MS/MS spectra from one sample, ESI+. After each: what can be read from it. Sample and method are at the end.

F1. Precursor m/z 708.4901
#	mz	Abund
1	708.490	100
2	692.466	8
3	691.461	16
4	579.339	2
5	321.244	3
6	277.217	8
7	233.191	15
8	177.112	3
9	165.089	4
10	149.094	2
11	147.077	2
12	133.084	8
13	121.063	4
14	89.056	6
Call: [M+NH4]+ of C36H66O12; best candidate, uncertain: Octoxynol-11, CC(C)(C)CC(C)(C)c1ccc(OCCOCCOCCOCCOCCOCCOCCOCCOCCOCCOCCO)cc1. (p = 0.51). Retention 12.6 min.
Ranked candidates for C36H66O12 [M+NH4]+: Octoxynol-11, CC(C)(C)CC(C)(C)c1ccc(OCCOCCOCCOCCOCCOCCOCCOCCOCCOCCOCCO)cc1: 0.51 | CCCCCCCCc1ccc(OCCOCCOCCOCCOCCOCCOCCOCCOCCOCCOCCO)cc1: 0.11 | something else: 0.38
Peaks: 121.063 = C8H9O+ | 133.084 = C6H13O3+ | 149.094 = C10H13O+ | 165.089 = C10H13O2+ | 177.112 = C8H17O4+ | 233.191 = C16H25O+ | 277.217 = C18H29O2+ | 579.339 = C28H51O12+ | 691.461 = C36H67O12+ (loss of NH3) | 708.490 = precursor

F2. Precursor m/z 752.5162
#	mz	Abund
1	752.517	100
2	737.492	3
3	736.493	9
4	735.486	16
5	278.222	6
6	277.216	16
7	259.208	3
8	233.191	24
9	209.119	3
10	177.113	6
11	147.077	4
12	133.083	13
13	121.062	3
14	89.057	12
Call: Tentatively CC(C)(C)CC(C)(C)c1ccc(OCCOCCOCCOCCOCCOCCOCCOCCOCCOCCOCCOCCO)cc1 or a related isomer (C38H70O13, [M+NH4]+). (p = 0.52). Retention 12.6 min.
Ranked candidates for C38H70O13 [M+NH4]+: CC(C)(C)CC(C)(C)c1ccc(OCCOCCOCCOCCOCCOCCOCCOCCOCCOCCOCCOCCO)cc1: 0.47 | CCCCCCCCc1ccc(OCCOCCOCCOCCOCCOCCOCCOCCOCCOCCOCCOCCO)cc1: 0.12 | something else: 0.41
Peaks: 177.113 = C8H17O4+ | 233.191 = C16H25O+ | 277.216 = C18H29O2+ | 735.486 = C38H71O13+ (loss of NH3) | 752.517 = precursor

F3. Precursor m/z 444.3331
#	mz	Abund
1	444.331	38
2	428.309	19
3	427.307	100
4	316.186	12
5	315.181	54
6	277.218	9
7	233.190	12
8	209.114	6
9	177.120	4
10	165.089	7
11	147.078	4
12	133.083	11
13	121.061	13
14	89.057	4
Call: [M+NH4]+ of C24H42O6, probably CC(C)(C)CC(C)(C)c1ccc(OCCOCCOCCOCCOCCO)cc1. Class: Benzene and substituted derivatives. (p = 0.74). Retention 12.6 min.
Ranked candidates for C24H42O6 [M+NH4]+: CC(C)(C)CC(C)(C)c1ccc(OCCOCCOCCOCCOCCO)cc1: 0.74 | CCCCCC(C)(C)c1ccc(OCCOCCOCCOCCOCCO)cc1: 0.05 | something else: 0.21
Peaks: 233.190 = C16H25O+ (*CCOc1ccc(C(C)(C)CC(C)(C)C)cc1) | 315.181 = C16H27O6+ (*c1ccc(OCCOCCOCCOCCOCCO)cc1) | 427.307 = C24H43O6+ (loss of NH3) | 444.331 = precursor

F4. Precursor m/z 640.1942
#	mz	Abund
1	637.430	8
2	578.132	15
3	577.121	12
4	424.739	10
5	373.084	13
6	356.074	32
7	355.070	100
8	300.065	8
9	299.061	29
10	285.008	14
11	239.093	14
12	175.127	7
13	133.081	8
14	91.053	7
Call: Reads as siloxane background ion. A better scan would help confirm this. (p = 0.93). Retention 12.6 min.

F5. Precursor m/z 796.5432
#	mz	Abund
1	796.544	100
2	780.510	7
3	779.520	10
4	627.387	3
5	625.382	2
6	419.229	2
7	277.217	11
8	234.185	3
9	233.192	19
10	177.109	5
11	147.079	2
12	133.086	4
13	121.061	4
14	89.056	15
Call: The ion is C40H78NO14+. (p = 0.96). Retention 12.7 min.
Peaks: 133.086 = C6H13O3+ | 147.079 = C10H11O+ | 234.185 = C15H24NO+ | 277.217 = C18H29O2+ | 625.382 = C30H57O13+ | 627.387 = C30H59O13+ | 779.520 = C40H75O14+ (loss of NH3) | 780.510 = C39H74NO14+ (loss of CH4) | 796.544 = precursor

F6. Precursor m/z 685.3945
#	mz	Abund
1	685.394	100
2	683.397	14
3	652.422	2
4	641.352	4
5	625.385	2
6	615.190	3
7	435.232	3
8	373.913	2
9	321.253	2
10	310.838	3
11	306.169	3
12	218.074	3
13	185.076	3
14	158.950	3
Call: Best ion formula, uncertain: C34H62KO11+. Another ion of the same compound would help confirm this. Retention 12.7 min.

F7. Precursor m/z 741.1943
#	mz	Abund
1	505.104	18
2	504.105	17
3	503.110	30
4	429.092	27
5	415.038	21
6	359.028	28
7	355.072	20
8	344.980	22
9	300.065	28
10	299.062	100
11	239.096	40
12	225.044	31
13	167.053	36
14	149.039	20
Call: Reads as siloxane background ion. A better scan would help confirm this. (p = 0.93). Retention 12.7 min.

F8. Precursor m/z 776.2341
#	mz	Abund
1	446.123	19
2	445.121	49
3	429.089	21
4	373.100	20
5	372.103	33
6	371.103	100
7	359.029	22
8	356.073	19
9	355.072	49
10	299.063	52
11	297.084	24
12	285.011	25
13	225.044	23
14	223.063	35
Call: Reads as siloxane background ion. A better scan would help confirm this. (p = 0.93). Retention 12.7 min.

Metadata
Organism: Citrus sinensis
Acquired on: maXis 4G
Material: leaf
Extract: ethanol (100%)
Title: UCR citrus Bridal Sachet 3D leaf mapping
